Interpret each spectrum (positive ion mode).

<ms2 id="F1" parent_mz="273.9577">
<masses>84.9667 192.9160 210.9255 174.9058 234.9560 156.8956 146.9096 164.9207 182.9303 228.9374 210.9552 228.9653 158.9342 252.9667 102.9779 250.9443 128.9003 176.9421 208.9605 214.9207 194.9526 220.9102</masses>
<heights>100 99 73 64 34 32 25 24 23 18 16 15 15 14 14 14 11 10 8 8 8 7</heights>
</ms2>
Reads as inorganic or metal-containing ion. (p = 0.80). RT 12.5 min.

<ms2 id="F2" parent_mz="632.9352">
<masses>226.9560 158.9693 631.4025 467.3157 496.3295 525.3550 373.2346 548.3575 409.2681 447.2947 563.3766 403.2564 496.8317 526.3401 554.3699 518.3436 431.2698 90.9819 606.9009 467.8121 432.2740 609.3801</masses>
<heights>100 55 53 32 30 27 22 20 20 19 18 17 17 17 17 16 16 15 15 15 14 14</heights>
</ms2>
Reads as inorganic or metal-containing ion. A better scan would help confirm this. (p = 0.69). RT 11.9 min.

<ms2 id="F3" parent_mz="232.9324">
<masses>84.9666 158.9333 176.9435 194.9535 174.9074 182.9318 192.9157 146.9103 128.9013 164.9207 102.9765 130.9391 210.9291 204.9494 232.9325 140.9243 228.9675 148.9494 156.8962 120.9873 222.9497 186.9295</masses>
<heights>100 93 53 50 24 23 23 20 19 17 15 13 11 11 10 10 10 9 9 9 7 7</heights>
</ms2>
Reads as inorganic or metal-containing ion. (p = 0.80). RT 12.5 min.

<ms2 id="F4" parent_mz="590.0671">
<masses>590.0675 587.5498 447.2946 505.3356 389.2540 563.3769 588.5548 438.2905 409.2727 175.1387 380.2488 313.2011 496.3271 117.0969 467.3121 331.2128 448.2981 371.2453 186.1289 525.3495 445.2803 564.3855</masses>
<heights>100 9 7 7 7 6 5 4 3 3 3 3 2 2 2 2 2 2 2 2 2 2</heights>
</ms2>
Reads as inorganic or metal-containing ion. A better scan would help confirm this. (p = 0.78). RT 10.1 min.

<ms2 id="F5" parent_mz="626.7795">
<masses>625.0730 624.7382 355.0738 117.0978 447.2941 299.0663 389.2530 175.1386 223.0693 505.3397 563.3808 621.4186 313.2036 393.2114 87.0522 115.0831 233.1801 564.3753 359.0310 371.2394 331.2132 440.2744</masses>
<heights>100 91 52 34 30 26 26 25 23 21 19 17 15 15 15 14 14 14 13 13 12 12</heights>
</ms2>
Reads as siloxane background ion. (p = 0.95). RT 9.1 min.

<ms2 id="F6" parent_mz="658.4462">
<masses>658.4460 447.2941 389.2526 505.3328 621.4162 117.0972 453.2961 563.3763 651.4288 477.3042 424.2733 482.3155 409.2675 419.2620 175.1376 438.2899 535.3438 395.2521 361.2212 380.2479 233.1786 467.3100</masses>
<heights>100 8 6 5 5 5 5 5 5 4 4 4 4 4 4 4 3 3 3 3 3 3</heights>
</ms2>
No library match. Tentative formulas, best first: C35H65NO8P+ (score 0.19, explains 89%). RT 10.3 min.

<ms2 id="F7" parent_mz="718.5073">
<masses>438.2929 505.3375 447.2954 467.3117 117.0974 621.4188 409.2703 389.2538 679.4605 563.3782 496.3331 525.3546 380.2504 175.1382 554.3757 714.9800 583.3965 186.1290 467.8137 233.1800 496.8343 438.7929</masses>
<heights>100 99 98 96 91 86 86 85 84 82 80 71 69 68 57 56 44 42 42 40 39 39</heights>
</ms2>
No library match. Tentative formulas, best first: C38H73NO9P+ (score 0.10, explains 86%). RT 11.7 min.

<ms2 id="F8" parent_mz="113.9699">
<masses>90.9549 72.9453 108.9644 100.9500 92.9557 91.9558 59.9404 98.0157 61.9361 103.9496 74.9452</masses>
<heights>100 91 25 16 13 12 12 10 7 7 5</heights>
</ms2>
Reads as inorganic or metal-containing ion. (p = 0.80). RT 12.4 min.

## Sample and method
Source: Mus musculus
Instrument: impact
Preparation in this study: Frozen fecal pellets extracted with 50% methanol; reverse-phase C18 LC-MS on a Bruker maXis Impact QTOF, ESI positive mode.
Latitude and longitude as deposited: 32.84 N, 117.26 W
Health: Chagas disease (infected)
Treatment: Trypanosoma cruzi infection (CL+Luc)
Extract: 50% methanol
Infection phase: post
Material: feces
Method: LC-MS C18 positive ESI, maXis Impact
Time: day 49 post-infection
